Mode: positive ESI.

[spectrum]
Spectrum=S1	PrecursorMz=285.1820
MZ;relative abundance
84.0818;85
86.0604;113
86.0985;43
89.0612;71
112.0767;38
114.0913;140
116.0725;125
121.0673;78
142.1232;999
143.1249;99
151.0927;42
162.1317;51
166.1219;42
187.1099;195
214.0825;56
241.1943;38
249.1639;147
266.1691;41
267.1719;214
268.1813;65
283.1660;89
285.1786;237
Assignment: Losses from the precursor: H2O to 267.1719. Main product ions: 267.1719 C14H23N2O3+, 142.1232 C8H16NO+. C14H25N2O4+; most likely C14H24N2O4 as [M+H]+. No structure assigned. Class: Carboxylic acids and derivatives. Estimated probability 0.70. Elutes at 2.7 min.

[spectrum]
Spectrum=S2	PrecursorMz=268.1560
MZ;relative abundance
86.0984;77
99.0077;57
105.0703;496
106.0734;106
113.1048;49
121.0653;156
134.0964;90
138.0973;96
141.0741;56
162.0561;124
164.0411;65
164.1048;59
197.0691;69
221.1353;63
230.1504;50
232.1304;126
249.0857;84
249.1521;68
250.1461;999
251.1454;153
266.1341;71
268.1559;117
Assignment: Losses from the precursor: H2O to 250.1461. C14H22NO4+; most likely C14H21NO4 as [M+H]+. No structure assigned. Estimated probability 0.77. Elutes at 2.7 min.

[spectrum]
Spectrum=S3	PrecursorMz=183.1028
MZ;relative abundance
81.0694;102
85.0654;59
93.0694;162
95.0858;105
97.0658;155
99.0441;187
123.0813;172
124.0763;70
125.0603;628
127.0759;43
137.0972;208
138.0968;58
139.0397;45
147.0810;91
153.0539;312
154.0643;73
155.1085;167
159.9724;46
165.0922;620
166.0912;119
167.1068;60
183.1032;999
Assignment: Losses from the precursor: H2O to 165.0922, CO to 155.1085, CH2O2 to 137.0972, C2H4O2 to 123.0813. C10H15O3+; most likely C10H14O3 as [M+H]+. No structure assigned. Estimated probability 0.85. Elutes at 2.7 min.

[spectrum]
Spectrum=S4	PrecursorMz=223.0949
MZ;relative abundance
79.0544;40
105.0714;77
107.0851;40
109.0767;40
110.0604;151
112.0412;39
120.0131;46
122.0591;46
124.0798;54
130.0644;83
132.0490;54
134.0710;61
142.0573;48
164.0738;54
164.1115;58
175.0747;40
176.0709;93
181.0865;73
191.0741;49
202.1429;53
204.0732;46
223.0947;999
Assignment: Ion formula probably C10H16NaO4+. This scan alone may not settle the call. Elutes at 2.7 min.

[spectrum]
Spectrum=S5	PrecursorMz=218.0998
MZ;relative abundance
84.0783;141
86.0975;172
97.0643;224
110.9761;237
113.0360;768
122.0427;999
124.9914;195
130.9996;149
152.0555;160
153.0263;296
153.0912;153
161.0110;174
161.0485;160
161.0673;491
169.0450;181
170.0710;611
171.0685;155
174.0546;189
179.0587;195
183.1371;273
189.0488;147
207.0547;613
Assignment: Low-mass fragments fit 86.0975 C5H12N+. Often a marker: 86.0975 (leucine or isoleucine immonium); isomers are possible. No confident formula. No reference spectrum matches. Elutes at 2.8 min.

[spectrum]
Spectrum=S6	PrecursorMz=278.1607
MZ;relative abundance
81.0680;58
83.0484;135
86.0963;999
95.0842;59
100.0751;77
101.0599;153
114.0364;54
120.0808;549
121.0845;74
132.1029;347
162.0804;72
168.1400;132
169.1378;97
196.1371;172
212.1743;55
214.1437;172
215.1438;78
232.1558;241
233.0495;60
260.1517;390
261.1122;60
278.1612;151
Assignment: Losses from the precursor: CH2O2 to 232.1558, CH2O2 + H2O to 214.1437, C6H10O4 to 132.1029. Fragments: 260.1517 C12H22NO5+, 120.0808 C8H10N+, 86.0963 C5H12N+. C12H24NO6+; most likely C12H23NO6 as [M+H]+. No structure assigned. Class: Carboxylic acids and derivatives. Estimated probability 0.78. Elutes at 2.8 min.

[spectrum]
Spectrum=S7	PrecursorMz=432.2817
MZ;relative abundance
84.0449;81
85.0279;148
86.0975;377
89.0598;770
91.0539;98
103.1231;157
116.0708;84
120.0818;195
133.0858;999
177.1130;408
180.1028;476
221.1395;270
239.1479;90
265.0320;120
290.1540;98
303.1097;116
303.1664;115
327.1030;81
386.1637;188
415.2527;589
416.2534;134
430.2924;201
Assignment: Fragment formulas: 180.1028 C10H14NO2+, 177.1130 C8H17O4+, 133.0858 C6H13O3+, 89.0598 C4H9O2+. Ion formula probably C18H42NO10+. Estimated probability 0.55. Elutes at 2.8 min.

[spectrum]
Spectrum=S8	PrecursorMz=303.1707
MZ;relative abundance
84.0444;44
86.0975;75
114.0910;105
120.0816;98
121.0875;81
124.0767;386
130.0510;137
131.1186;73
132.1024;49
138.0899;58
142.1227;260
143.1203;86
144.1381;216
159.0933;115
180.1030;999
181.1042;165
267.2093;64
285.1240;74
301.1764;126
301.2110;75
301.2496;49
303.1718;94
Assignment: Ion formula probably C17H23N2O3+. This scan alone may not settle the call. Estimated probability 0.77. Elutes at 2.8 min.

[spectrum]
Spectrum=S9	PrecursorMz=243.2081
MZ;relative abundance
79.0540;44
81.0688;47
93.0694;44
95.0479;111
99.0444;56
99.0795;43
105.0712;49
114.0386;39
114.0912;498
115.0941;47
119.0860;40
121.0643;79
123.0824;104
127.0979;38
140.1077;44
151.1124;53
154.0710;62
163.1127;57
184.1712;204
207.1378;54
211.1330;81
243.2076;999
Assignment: Fragments: 184.1712 C11H22NO+, 121.0643 C8H9O+, 114.0912 C6H12NO+, 99.0444 C5H7O2+. C13H27N2O2+; most likely C13H26N2O2 as [M+H]+. No structure assigned. Estimated probability 0.79. Elutes at 2.8 min.
Structure candidates for C13H26N2O2 [M+H]+, most likely first: 6-acetamido-N-pentylhexanamide, CCCCCNC(=O)CCCCCNC(C)=O (in silico): 6%; CCCCCCC(=O)NCCCCNC(C)=O (in silico): 6%; something else: 88%

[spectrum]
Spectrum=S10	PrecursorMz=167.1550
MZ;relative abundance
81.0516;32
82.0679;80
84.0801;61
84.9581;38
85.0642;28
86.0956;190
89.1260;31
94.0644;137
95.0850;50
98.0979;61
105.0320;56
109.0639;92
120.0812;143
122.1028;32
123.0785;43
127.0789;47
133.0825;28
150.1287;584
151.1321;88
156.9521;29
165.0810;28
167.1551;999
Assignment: Losses from the precursor: NH3 to 150.1287. Ion formula C10H19N2+; adduct and structure open. This scan alone may not settle the call. Elutes at 2.8 min.

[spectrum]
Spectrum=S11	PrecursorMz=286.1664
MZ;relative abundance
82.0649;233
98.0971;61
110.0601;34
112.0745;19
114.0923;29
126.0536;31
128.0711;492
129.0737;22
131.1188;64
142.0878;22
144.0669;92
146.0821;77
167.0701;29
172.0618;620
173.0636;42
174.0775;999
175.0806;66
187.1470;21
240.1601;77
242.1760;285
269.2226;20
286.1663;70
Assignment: Losses from the precursor: CO2 to 242.1760. Peaks explained: 174.0775 C7H12NO4+, 172.0618 C7H10NO4+. Ion formula probably C14H24NO5+. Estimated probability 0.83. Elutes at 2.8 min.

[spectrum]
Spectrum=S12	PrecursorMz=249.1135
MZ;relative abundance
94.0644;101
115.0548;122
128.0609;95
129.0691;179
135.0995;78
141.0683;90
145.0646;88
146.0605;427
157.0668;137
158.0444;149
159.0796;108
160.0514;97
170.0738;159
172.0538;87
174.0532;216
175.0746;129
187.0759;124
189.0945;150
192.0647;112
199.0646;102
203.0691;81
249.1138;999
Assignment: Low-mass fragments fit 115.0548 C9H7+. No confident formula. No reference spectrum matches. Elutes at 2.8 min.

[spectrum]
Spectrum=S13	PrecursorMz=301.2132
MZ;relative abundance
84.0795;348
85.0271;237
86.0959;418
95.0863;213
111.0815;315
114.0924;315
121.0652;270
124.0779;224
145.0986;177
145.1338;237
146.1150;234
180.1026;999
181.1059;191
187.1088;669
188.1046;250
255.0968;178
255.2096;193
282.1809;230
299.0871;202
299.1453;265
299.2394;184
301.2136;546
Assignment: Ion formula probably C15H29N2O4+. This scan alone may not settle the call. Elutes at 2.8 min.

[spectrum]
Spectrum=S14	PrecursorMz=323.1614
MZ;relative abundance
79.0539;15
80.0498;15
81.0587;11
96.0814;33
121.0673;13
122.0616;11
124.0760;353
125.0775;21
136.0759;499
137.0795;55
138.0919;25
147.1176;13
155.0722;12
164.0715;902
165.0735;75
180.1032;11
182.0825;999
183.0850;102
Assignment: Peaks explained: 182.0825 C9H12NO3+, 164.0715 C9H10NO2+, 136.0759 C8H10NO+. Ion formula probably C16H23N2O5+. Estimated probability 0.51. Elutes at 2.9 min.

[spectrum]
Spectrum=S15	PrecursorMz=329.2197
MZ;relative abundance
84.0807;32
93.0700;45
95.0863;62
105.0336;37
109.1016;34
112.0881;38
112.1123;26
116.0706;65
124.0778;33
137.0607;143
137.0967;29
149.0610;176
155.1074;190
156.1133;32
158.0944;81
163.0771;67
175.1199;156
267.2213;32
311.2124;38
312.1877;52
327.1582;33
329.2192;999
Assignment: Fragments: 155.1074 C9H15O2+, 149.0610 C9H9O2+. C15H29N4O4+; most likely C15H28N4O4 as [M+H]+. No structure assigned. Estimated probability 0.82. Elutes at 2.9 min.

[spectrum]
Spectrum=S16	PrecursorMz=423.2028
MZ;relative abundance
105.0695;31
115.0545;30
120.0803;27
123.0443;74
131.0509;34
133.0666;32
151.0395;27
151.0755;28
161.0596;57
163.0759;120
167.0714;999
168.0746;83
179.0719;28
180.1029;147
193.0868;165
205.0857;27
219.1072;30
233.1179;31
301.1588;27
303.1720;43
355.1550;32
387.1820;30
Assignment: Tentatively 5,5'-Dimethoxysecoisolariciresinol, COc1cc(CC(CO)C(CO)Cc2cc(OC)c(O)c(OC)c2)cc(OC)c1O (C22H30O8, [M+H]+). Class: Dibenzylbutane lignans. Estimated probability 0.54. Elutes at 2.9 min.
Structure candidates for C22H30O8 [M+H]+, most likely first: 5,5'-Dimethoxysecoisolariciresinol, COc1cc(CC(CO)C(CO)Cc2cc(OC)c(O)c(OC)c2)cc(OC)c1O: 54%; COc1cc(CC(O)C(O)CC(O)CCc2cc(OC)c(O)c(OC)c2)ccc1O: 4%; something else: 42%

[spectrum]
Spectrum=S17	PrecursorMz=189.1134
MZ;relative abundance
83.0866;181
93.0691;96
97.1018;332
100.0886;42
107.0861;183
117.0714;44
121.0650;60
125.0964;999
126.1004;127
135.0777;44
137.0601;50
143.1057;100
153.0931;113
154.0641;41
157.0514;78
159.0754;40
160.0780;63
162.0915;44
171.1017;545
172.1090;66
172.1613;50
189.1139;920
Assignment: Losses from the precursor: H2O to 171.1017, 2 H2O to 153.0931, CH2O2 + H2O to 125.0964. Fragment formulas: 171.1017 C9H15O3+, 125.0964 C8H13O+, 107.0861 C8H11+, 97.1018 C7H13+. Tentatively Azelaic acid, O=C(O)CCCCCCCC(=O)O (C9H16O4, [M+H]+). Class: Fatty Acyls. Estimated probability 0.68. Elutes at 3.0 min.
Structure candidates for C9H16O4 [M+H]+, most likely first: Azelaic acid, O=C(O)CCCCCCCC(=O)O: 68%; something else: 32%

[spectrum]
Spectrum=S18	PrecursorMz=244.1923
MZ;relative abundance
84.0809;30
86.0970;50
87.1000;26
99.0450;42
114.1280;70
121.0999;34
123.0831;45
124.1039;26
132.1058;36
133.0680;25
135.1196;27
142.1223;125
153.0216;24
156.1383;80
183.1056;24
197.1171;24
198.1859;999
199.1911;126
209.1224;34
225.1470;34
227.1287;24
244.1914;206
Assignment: Losses from the precursor: CH2O2 to 198.1859. C13H26NO3+; most likely C13H25NO3 as [M+H]+. No structure assigned. Class: Carboxylic acids and derivatives. This scan alone may not settle the call. Estimated probability 0.76. Elutes at 3.0 min.

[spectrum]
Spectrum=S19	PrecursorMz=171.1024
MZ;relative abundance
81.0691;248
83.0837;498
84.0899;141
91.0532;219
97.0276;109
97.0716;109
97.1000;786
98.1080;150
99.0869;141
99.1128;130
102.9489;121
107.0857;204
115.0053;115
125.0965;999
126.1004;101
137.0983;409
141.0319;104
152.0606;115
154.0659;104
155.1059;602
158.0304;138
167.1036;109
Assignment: Losses from the precursor: CH2O2 to 125.0965, CH2O2 + H2O to 107.0857. Fragment formulas: 125.0965 C8H13O+, 107.0857 C8H11+. Ion formula C9H15O3+; adduct and structure open. Elutes at 3.0 min.

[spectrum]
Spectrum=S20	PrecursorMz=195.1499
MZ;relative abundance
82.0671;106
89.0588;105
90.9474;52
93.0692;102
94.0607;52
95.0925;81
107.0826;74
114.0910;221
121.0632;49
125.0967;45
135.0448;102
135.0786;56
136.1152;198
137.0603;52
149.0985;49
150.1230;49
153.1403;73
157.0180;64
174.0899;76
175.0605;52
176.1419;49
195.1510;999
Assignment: Losses from the precursor: C2H2O to 153.1403. Peaks explained: 125.0967 C8H13O+, 114.0910 C6H12NO+. Ion formula probably C11H19N2O+. Elutes at 3.0 min.

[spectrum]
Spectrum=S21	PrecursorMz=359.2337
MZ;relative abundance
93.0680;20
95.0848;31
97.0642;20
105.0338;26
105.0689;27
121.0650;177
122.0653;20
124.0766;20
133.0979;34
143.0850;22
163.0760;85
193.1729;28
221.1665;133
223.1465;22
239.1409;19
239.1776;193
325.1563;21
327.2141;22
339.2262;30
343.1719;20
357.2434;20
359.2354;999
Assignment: Ion formula probably C21H31N2O3+. Estimated probability 0.55. Elutes at 3.0 min.

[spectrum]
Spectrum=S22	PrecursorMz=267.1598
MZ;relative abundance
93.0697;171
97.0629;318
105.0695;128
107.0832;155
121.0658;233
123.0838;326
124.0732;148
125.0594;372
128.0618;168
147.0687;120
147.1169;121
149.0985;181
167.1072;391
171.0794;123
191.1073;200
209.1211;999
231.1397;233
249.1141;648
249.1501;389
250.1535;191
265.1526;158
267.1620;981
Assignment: Losses from the precursor: H2O to 249.1501, 2 H2O to 231.1397. Low-mass fragments fit 147.1169 C11H15+, 121.0658 C8H9O+, 105.0695 C8H9+, 93.0697 C7H9+. No confident formula. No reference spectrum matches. Elutes at 3.0 min.

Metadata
Organism: Homo sapiens
Mass spectrometer: maXis
Preparation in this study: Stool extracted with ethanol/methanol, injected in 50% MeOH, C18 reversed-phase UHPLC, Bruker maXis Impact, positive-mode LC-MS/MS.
Sample metadata: material: stool; extract: ethanol extraction; recent antibiotic use: <1 week; clinical group: rotavirus vaccine non-responder
Title: CMI - UVA Fecal Metabolomics 10.11.2018
